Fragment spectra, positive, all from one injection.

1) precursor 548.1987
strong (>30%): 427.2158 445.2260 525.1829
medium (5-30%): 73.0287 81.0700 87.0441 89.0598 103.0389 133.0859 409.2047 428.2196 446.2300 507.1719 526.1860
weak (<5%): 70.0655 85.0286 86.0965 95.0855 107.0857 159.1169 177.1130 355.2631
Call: Fragments with one fitting formula: 103.0389 C4H7O3+, 89.0598 C4H9O2+, 87.0441 C4H7O2+, 81.0700 C6H9+, 73.0287 C3H5O2+. Often a marker: 89.0598 (polyethylene glycol unit); isomers are possible. Eluted at 251 s.

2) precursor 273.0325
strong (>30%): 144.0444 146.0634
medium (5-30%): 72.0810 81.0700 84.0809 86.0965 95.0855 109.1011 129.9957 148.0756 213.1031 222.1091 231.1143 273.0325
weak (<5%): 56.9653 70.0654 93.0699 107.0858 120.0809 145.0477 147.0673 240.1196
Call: Tentatively Indolokine A5, O=C(O)c1csc(C(=O)c2c[nH]c3ccccc23)n1 (C13H8N2O3S, [M+H]+). (p = 0.68). Eluted at 255 s.
Assigned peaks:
  m/z 273.0325 precursor
  m/z 144.0444 C9H6NO+ (loss of C4H3NO2S)
  m/z 129.9957 C4H4NO2S+ (loss of C9H5NO)
Candidates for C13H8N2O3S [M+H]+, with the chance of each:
  Indolokine A5, O=C(O)c1csc(C(=O)c2c[nH]c3ccccc23)n1: 68%
  other: 32%

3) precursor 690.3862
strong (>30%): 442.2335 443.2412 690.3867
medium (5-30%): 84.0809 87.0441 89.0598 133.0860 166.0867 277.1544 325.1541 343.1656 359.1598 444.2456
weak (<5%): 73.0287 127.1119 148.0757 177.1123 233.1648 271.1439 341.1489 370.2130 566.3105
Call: Tentative composition C38H52N5O7+. (p = 0.59). Eluted at 258 s.
Assigned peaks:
  m/z 690.3867 precursor
  m/z 566.3105 C33H44NO7+ (loss of C5H8N4)
  m/z 442.2335 C24H32N3O5+
  m/z 359.1598 C19H23N2O5+
  m/z 343.1656 C19H23N2O4+
  m/z 341.1489 C19H21N2O4+
  m/z 325.1541 C19H21N2O3+
  m/z 277.1544 C15H21N2O3+
  m/z 271.1439 C16H19N2O2+
  m/z 166.0867 C9H12NO2+
  m/z 148.0757 C9H10NO+
  m/z 87.0441 C4H7O2+
  m/z 84.0809 C5H10N+

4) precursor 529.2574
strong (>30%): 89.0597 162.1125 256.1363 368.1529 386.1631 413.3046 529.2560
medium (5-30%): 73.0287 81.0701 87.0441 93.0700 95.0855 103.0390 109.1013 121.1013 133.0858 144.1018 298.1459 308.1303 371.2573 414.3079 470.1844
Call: Mass differences fit C3H9N to 470.1844. Fragments with one fitting formula: 162.1125 C7H16NO3+, 121.1013 C9H13+, 109.1013 C8H13+, 103.0390 C4H7O3+, 95.0855 C7H11+, 93.0700 C7H9+, 89.0597 C4H9O2+, 87.0441 C4H7O2+, 81.0701 C6H9+, 73.0287 C3H5O2+. Often a marker: 89.0597 (polyethylene glycol unit); isomers are possible. Candidate ion formulas, none certain: C25H41N2O8S+ 0.22. Eluted at 258 s.

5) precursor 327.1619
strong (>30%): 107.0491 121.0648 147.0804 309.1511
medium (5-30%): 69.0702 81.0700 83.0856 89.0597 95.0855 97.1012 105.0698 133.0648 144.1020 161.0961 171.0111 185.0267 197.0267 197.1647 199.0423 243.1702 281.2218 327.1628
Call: Tentative composition C17H27O4S+. (p = 0.76). Eluted at 258 s.
Assigned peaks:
  m/z 327.1628 precursor
  m/z 309.1511 C17H25O3S+ (loss of H2O)
  m/z 199.0423 C9H11O3S+ (loss of C8H16O)
  m/z 197.0267 C9H9O3S+ (loss of C8H18O)
  m/z 185.0267 C8H9O3S+ (loss of C9H18O)
  m/z 171.0111 C7H7O3S+ (loss of C10H20O)
  m/z 161.0961 C11H13O+ (loss of C6H14O3S)
  m/z 147.0804 C10H11O+ (loss of C7H16O3S)
  m/z 133.0648 C9H9O+ (loss of C8H18O3S)
  m/z 121.0648 C8H9O+
  m/z 107.0491 C7H7O+
  m/z 105.0698 C8H9+
  m/z 97.1012 C7H13+
  m/z 95.0855 C7H11+
  m/z 83.0856 C6H11+
  m/z 81.0700 C6H9+
  m/z 69.0702 C5H9+

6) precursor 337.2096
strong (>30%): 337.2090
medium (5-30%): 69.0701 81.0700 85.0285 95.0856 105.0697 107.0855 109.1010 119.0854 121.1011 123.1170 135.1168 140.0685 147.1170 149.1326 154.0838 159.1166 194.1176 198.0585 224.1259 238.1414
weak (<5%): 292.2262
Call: Fragments with one fitting formula: 149.1326 C11H17+, 135.1168 C10H15+, 123.1170 C9H15+, 121.1011 C9H13+, 119.0854 C9H11+, 109.1010 C8H13+, 107.0855 C8H11+, 105.0697 C8H9+, 95.0856 C7H11+, 85.0285 C4H5O2+, 81.0700 C6H9+, 69.0701 C5H9+. Eluted at 259 s.

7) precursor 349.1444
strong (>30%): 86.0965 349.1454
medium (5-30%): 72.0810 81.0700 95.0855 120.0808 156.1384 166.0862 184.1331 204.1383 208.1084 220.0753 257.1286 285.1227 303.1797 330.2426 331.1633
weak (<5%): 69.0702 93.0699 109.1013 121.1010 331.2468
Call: Fragments with one fitting formula: 156.1384 C9H18NO+, 121.1010 C9H13+, 120.0808 C8H10N+, 109.1013 C8H13+, 95.0855 C7H11+, 93.0699 C7H9+, 86.0965 C5H12N+, 81.0700 C6H9+, 72.0810 C4H10N+, 69.0702 C5H9+. Often a marker: 120.0808 (phenylalanine immonium), 86.0965 (leucine or isoleucine immonium); isomers are possible. Eluted at 259 s.

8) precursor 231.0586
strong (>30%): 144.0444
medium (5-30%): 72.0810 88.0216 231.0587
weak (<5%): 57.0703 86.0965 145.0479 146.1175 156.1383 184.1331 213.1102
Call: Tentatively 3-(4,5-dihydro-1,3-thiazole-2-carbonyl)-1H-indole, O=C(C1=NCCS1)c1c[nH]c2ccccc12 (C12H10N2OS, [M+H]+). (p = 0.54). Eluted at 261 s.
Assigned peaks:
  m/z 231.0587 precursor
  m/z 144.0444 C9H6NO+ (loss of C3H5NS)
  m/z 88.0216 C3H6NS+ (loss of C9H5NO)
Candidates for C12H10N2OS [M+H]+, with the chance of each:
  3-(4,5-dihydro-1,3-thiazole-2-carbonyl)-1H-indole, O=C(C1=NCCS1)c1c[nH]c2ccccc12: 54%
  other: 46%

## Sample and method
Sample origin: Homo sapiens
Instrument: Q Exactive
Study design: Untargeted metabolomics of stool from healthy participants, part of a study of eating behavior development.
Extract: ethanol-water (9:1)
Clinical group: healthy
Method: C18 RP-UHPLC, Q Exactive, positive mode
Material: stool
Study: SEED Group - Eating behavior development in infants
Keywords: Metabolomics
